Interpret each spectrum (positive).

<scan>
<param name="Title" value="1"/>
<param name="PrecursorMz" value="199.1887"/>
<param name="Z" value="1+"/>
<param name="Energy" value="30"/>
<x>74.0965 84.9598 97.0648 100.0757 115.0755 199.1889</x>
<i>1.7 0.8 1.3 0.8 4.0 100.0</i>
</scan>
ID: Small ions: 74.0965 C4H12N+. No formula scored well. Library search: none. RT = 88 s

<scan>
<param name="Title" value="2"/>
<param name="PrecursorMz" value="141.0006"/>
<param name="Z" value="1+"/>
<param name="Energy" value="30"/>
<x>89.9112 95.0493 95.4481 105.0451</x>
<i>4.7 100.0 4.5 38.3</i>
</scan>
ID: The ion is C6H5O2S+. A better scan would help confirm this. Much of the strong signal is not assigned to this ion. RT = 121 s

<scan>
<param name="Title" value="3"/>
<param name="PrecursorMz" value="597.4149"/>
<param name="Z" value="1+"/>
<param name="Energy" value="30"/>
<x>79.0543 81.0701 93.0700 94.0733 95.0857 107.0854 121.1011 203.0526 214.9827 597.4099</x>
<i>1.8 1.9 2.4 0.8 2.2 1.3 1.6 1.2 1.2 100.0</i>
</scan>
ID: Ion C35H58NaO6+, likely [M+Na]+ of C35H58O6; structure open. RT = 218 s.
Peak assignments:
- 79.0543: C6H7+
- 81.0701: C6H9+
- 93.0700: C7H9+
- 95.0857: C7H11+
- 107.0854: C8H11+
- 121.1011: C9H13+
- 203.0526: C6H12NaO6+
- 597.4099: precursor
Possible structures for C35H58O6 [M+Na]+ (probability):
- Clerosterol glucoside, C=C(C)C(CC)CCC(C)C1CCC2C3CC=C4CC(OC5OC(CO)C(O)C(O)C5O)CCC4(C)C3CCC12C: 0.30
- none of these: 0.70

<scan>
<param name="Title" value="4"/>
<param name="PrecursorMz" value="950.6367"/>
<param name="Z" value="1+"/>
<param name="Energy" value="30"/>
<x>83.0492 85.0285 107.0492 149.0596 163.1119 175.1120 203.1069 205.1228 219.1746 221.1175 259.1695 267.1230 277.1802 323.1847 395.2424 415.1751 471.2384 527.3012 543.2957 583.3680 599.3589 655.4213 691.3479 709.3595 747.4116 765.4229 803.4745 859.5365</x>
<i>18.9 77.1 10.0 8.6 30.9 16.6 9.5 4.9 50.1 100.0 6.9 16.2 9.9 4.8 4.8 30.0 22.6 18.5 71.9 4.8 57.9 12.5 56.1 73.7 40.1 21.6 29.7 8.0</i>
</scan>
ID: Small ions: 163.1119 C11H15O+, 107.0492 C7H7O+, 85.0285 C4H5O2+, 83.0492 C5H7O+. No formula scored well. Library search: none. RT = 221 s

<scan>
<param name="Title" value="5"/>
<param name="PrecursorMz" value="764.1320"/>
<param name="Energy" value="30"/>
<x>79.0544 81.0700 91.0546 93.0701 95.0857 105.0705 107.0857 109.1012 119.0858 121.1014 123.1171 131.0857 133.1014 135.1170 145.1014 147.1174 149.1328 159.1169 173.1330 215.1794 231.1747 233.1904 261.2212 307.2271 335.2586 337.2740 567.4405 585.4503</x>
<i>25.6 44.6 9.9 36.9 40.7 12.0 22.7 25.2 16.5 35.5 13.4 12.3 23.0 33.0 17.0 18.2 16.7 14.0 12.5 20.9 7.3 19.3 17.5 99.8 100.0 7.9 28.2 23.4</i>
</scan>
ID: Small ions: 173.1330 C13H17+, 159.1169 C12H15+, 149.1328 C11H17+, 147.1174 C11H15+, 145.1014 C11H13+, 135.1170 C10H15+, 133.1014 C10H13+, 131.0857 C10H11+, 123.1171 C9H15+, 121.1014 C9H13+, 119.0858 C9H11+, 109.1012 C8H13+, 107.0857 C8H11+, 105.0705 C8H9+, 95.0857 C7H11+, 93.0701 C7H9+, 91.0546 C7H7+, 81.0700 C6H9+, 79.0544 C6H7+. No formula scored well. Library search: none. The spectrum may be mixed. RT = 234 s

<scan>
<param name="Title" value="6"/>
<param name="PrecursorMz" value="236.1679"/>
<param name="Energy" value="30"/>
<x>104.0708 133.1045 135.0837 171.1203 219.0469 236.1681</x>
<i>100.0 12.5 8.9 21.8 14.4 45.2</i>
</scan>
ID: Tentative formulas, best first: C11H26NO2S+, score 0.78. Top candidate: [M+H]+ of C11H25NO2S. Assuming C11H26NO2S+: peaks explained: 171.1203 C10H19S+, 135.0837 C6H15OS+, 133.1045 C7H17S+, 104.0708 C4H10NO2+. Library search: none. RT = 288 s

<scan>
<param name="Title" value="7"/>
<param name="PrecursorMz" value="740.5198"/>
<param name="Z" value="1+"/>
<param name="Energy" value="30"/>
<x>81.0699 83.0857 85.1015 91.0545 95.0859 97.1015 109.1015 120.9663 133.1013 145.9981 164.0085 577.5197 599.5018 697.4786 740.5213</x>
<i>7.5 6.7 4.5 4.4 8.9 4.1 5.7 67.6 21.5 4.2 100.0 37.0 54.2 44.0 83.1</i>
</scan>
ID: Ion C39H76NNaO8P+, likely [M+Na]+ of C39H76NO8P; structure open. Class: Glycerophospholipids. RT = 338 s.
Peak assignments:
- 81.0699: C6H9+
- 83.0857: C6H11+
- 85.1015: C6H13+
- 91.0545: C7H7+
- 95.0859: C7H11+
- 97.1015: C7H13+
- 109.1015: C8H13+
- 133.1013: C10H13+
- 145.9981: C2H6NNaO3P+
- 164.0085: C2H8NNaO4P+
- 577.5197: C37H69O4+
- 599.5018: C37H68NaO4+
- 697.4786: C37H71NaO8P+ loss of C2H5N
- 740.5213: precursor

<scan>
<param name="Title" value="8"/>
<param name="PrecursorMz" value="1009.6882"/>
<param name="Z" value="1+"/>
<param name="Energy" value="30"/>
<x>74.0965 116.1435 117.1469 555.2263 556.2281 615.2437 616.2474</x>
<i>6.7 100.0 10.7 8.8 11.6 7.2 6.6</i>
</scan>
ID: Small ions: 116.1435 C7H18N+, 74.0965 C4H12N+. No formula scored well. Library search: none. RT = 371 s

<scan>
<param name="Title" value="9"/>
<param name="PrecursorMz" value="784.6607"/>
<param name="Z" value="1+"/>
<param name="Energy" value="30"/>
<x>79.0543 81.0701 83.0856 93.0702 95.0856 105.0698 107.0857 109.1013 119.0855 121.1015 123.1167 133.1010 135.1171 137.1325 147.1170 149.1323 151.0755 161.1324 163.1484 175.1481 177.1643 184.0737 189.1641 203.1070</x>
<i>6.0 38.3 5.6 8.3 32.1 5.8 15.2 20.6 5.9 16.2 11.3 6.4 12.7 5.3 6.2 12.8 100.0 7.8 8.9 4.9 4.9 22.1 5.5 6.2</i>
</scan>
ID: Ion formula probably C53H86NO3+. RT = 428 s.
Peak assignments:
- 79.0543: C6H7+
- 81.0701: C6H9+
- 83.0856: C6H11+
- 93.0702: C7H9+
- 95.0856: C7H11+
- 105.0698: C8H9+
- 107.0857: C8H11+
- 109.1013: C8H13+
- 119.0855: C9H11+
- 121.1015: C9H13+
- 123.1167: C9H15+
- 133.1010: C10H13+
- 135.1171: C10H15+
- 137.1325: C10H17+
- 147.1170: C11H15+
- 149.1323: C11H17+
- 151.0755: C9H11O2+
- 161.1324: C12H17+
- 163.1484: C12H19+
- 175.1481: C13H19+
- 177.1643: C13H21+
- 189.1641: C14H21+
- 203.1070: C13H15O2+

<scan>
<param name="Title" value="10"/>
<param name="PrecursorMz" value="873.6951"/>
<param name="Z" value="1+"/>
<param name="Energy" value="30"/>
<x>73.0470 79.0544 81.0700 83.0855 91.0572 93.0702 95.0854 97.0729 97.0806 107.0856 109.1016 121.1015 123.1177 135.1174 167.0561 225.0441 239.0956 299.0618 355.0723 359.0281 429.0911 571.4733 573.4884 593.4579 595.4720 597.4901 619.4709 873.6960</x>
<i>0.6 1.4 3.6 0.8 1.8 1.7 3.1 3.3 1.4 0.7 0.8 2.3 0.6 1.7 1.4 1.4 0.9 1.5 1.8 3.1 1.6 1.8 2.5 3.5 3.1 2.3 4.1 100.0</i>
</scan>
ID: Ion C55H94NaO6+, likely [M+Na]+ of C55H94O6; structure open. Class: Glycerolipids. A better scan would help confirm this. RT = 556 s.
Peak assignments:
- 79.0544: C6H7+
- 81.0700: C6H9+
- 83.0855: C6H11+
- 93.0702: C7H9+
- 95.0854: C7H11+
- 107.0856: C8H11+
- 109.1016: C8H13+
- 121.1015: C9H13+
- 123.1177: C9H15+
- 135.1174: C10H15+
- 167.0561: C5H11O6+
- 571.4733: C37H63O4+
- 573.4884: C37H65O4+
- 593.4579: C39H61O4+
- 597.4901: C39H65O4+
- 619.4709: C39H64NaO4+
- 873.6960: precursor

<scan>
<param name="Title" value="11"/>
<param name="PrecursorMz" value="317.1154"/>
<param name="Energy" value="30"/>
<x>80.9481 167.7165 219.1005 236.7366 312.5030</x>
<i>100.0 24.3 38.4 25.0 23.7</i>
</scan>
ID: The ion is C16H22KO4+. This ion alone may not settle the call. Much of the strong signal is not assigned to this ion. RT = 588 s

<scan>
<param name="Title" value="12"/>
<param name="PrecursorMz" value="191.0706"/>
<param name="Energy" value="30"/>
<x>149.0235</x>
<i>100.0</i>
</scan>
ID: The ion is C11H11O3+. RT = 595 s.
Peak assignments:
- 149.0235: C8H5O3+ loss of C3H6
Possible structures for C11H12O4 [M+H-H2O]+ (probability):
- 2-propoxycarbonylbenzoic acid, CCCOC(=O)c1ccccc1C(=O)O: 0.40
- none of these: 0.60

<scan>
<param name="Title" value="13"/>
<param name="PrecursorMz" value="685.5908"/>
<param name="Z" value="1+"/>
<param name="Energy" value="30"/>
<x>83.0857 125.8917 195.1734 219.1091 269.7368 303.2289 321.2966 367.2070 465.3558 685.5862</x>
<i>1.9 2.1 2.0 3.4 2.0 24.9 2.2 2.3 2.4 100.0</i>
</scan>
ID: [M+Na]+ of C46H78O2; a weak lead is SE 28:1/18:2, CCCCCC=CCC=CCCCCCCCC(=O)OC1CCC2(C)C(=CCC3C2CCC2(C)C(C(C)CCC(C)C(C)C)CCC32)C1 or something close to it. Class: Steroids and steroid derivatives. A better scan would help confirm this. RT = 634 s.
Peak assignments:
- 83.0857: C6H11+
- 303.2289: C18H32NaO2+
- 685.5862: precursor
Possible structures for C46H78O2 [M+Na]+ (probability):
- SE 28:1/18:2, CCCCCC=CCC=CCCCCCCCC(=O)OC1CCC2(C)C(=CCC3C2CCC2(C)C(C(C)CCC(C)C(C)C)CCC32)C1: 0.51
- CCCCCC=CCC=CCCCCCCCC(=O)OC1CCC2(C)C(=CCC3(C)C2CCC2(C)C(C(C)CCCC(C)C)CCC23)C1: 0.06
- CCCCCC=CCC=CCCCCCCCC(=O)OC1CCC2(C)C(=CCC3C2CCC2(C)C(C(C)CCCCC(C)C)CCC32)C1: 0.05
- none of these: 0.38

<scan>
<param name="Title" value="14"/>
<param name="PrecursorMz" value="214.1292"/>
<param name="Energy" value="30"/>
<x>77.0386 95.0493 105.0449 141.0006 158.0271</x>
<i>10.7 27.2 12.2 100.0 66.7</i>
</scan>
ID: No formula scored well. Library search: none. The spectrum may be mixed. RT = 703 s

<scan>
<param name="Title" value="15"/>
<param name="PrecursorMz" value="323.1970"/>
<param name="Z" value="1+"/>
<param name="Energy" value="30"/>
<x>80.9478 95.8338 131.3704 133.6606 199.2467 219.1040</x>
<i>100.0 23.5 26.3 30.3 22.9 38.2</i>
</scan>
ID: Ion formula probably C17H27N2O4+. Much of the strong signal is not assigned to this ion. RT = 756 s

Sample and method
Sample origin: Arabidopsis thaliana
Acquired on: Thermo Q Exactive HF hybrid Orbitrap
Sample: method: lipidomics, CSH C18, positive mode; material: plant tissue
Study: Arabidopsis Nit1 knockout metabolomics
